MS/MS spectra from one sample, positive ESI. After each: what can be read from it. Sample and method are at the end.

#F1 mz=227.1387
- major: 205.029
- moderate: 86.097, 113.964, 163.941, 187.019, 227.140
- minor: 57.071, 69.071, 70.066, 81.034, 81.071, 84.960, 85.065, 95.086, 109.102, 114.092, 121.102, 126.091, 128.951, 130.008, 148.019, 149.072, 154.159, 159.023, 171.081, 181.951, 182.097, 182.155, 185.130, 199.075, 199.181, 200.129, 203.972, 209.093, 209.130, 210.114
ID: Best ion formula, uncertain: C11H19N2O3+. The call may need more than this one scan. Some main peaks are unassigned, so the spectrum may be mixed. tR 46 s.

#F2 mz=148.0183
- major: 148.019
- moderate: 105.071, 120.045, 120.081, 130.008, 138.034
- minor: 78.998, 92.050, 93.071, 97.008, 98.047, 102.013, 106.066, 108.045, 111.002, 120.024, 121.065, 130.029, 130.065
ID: Mass differences fit H2O to 130.008, CO to 120.024, CH2O2 to 102.013. No confident formula. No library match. tR 46 s.

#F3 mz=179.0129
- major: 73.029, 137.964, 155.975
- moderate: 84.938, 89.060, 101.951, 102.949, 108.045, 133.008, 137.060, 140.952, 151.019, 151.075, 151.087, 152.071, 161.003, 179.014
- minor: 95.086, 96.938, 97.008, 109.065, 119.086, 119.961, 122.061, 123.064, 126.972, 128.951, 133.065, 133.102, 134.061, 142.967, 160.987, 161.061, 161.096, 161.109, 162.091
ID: Mass differences fit H2O to 161.003, CO to 151.019, CH2O2 to 133.008. Small ions: 73.029 C3H5O2+. No confident formula. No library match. tR 46 s.

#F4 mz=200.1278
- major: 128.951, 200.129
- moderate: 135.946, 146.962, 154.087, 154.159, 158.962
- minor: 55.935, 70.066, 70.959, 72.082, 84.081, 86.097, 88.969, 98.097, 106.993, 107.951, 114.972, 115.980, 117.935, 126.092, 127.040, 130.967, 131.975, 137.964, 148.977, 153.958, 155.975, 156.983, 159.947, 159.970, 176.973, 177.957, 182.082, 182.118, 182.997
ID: The ion is C10H18NO3+. tR 46 s.

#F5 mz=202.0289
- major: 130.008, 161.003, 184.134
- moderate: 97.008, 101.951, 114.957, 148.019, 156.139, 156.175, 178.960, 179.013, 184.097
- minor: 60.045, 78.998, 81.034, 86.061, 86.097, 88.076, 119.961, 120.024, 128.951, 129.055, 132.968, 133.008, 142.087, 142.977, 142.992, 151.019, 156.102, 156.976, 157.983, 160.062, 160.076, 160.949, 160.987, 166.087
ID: No confident formula. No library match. tR 48 s.

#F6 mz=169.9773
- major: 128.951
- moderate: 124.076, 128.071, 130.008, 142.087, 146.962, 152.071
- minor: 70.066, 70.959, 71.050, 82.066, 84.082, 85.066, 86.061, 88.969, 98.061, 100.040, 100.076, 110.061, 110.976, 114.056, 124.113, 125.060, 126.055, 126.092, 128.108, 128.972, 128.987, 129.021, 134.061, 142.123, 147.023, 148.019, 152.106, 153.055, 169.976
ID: Likely inorganic or metal-containing ion. A better scan would help confirm this. (p = 0.78). tR 48 s.

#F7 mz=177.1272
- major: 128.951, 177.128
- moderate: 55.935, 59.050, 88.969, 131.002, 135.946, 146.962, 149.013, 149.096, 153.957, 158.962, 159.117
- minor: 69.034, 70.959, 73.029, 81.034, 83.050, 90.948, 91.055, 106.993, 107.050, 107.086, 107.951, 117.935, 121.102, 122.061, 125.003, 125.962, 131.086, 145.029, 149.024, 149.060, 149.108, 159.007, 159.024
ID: Best ion formula, uncertain: C12H17O+. Some main peaks are unassigned, so the spectrum may be mixed. tR 49 s.

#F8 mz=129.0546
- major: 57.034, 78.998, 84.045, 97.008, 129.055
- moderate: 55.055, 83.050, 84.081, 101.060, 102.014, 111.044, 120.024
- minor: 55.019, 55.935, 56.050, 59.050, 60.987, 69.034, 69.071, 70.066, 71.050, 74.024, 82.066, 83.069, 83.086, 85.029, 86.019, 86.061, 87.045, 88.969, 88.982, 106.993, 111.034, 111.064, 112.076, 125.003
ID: Mass differences fit H2O to 111.044, CO to 101.060, CH2O2 to 83.050, C2H2O3 to 55.055. Small ions: 111.044 C6H7O2+, 101.060 C5H9O2+, 87.045 C4H7O2+, 84.045 C4H6NO+, 83.050 C5H7O+, 57.034 C3H5O+, 55.055 C4H7+. Commonly read as 84.045 (glutamate or glutamine fragment), though other structures fit. No confident formula. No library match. tR 49 s.

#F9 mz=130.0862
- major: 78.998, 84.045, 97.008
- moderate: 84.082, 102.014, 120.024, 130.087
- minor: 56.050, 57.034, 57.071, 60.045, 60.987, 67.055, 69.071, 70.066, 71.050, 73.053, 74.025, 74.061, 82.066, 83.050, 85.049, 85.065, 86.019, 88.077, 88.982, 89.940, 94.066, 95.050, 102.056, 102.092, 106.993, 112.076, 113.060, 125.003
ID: The ion is C6H12NO2+. Some main peaks are unassigned, so the spectrum may be mixed. tR 50 s.

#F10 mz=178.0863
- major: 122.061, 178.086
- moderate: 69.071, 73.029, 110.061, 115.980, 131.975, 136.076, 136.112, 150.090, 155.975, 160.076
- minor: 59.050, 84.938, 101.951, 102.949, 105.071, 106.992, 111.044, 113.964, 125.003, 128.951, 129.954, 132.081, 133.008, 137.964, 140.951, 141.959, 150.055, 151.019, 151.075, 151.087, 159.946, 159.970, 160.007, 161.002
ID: The ion is C10H12NO2+. tR 51 s.

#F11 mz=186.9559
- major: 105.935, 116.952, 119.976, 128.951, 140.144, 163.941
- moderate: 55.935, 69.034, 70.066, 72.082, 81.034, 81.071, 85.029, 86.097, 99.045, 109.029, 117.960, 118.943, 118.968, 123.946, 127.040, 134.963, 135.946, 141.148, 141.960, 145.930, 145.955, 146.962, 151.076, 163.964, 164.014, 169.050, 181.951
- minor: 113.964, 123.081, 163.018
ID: No confident formula. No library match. tR 52 s.

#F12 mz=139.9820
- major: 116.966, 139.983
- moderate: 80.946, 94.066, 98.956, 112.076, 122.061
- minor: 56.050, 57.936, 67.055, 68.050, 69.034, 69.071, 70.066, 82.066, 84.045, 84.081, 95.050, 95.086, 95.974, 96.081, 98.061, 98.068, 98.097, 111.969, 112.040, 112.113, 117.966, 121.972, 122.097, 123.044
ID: Likely inorganic or metal-containing ion. (p = 0.80). tR 54 s.

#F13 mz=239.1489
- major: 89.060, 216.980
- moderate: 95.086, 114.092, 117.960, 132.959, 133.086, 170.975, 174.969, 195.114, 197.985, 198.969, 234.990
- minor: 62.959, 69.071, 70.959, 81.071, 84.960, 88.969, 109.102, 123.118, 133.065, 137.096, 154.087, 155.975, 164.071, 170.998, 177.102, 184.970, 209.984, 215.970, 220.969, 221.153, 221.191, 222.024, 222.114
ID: Small ions: 114.092 C6H12NO+, 109.102 C8H13+, 89.060 C4H9O2+, 81.071 C6H9+, 69.071 C5H9+. Commonly read as 89.060 (polyethylene glycol unit), though other structures fit. No confident formula. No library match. tR 55 s.

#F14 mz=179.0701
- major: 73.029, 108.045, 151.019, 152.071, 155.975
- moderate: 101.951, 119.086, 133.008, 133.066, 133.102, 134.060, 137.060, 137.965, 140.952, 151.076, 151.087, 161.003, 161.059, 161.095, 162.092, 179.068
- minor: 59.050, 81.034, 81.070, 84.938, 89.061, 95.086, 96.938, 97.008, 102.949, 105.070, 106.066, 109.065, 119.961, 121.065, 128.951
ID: The ion is C10H11O3+. Some main peaks are unassigned, so the spectrum may be mixed. tR 56 s.

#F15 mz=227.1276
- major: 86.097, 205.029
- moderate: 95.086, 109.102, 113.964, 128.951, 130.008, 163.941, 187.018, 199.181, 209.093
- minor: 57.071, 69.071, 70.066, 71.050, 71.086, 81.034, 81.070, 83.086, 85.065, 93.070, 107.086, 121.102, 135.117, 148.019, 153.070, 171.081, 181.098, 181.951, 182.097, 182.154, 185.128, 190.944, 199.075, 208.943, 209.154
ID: Mass differences fit C5H8O4 to 95.086. Small ions: 135.117 C10H15+, 121.102 C9H13+, 109.102 C8H13+, 107.086 C8H11+, 95.086 C7H11+, 93.070 C7H9+, 86.097 C5H12N+, 85.065 C5H9O+, 83.086 C6H11+, 81.070 C6H9+, 81.034 C5H5O+, 71.086 C5H11+, 71.050 C4H7O+, 70.066 C4H8N+, 69.071 C5H9+, 57.071 C4H9+. Commonly read as 86.097 (leucine or isoleucine immonium), though other structures fit. No confident formula. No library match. tR 56 s.

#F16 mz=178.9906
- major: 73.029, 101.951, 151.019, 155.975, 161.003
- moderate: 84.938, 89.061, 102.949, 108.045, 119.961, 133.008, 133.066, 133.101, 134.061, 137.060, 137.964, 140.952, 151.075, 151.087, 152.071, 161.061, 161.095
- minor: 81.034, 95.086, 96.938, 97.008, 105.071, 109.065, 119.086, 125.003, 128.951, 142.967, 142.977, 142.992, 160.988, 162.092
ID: No confident formula. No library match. tR 56 s.

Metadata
Source given for the study: cereal vinegar sediment (food)
MS platform: Q Exactive HF-X
Study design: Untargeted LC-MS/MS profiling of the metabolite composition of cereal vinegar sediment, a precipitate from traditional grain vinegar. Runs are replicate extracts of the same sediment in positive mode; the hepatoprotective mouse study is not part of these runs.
Extract: 80% methanol
Material: cereal vinegar sediment
Method: positive mode, HSS T3, Q Exactive HF-X
Title: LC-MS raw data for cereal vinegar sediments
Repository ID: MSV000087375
